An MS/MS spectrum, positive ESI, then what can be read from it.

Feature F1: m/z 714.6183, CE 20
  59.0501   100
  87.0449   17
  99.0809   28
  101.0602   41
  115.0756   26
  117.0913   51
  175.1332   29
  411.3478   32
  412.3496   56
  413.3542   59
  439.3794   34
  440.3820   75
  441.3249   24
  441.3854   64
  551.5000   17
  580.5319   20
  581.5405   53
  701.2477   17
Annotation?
Tentative composition C47H81NNaO2+. Another ion of the same compound would help confirm this. Eluted at 14.7 min.
Assigned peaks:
- 440.3820: C28H51NNaO+
- 117.0913: C6H13O2+
- 115.0756: C6H11O2+
- 101.0602: C5H9O2+
- 99.0809: C6H11O+
- 87.0449: C4H7O2+
- 59.0501: C3H7O+

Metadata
Organism or sample type: Homo sapiens
Acquired on: Thermo Q Exactive Plus Orbitrap
Run details: clinical group: obese; material: adipose tissue; depot location: Visceral
Title: AdipoAtlas: A Reference Lipidome for Human White Adipose Tissue
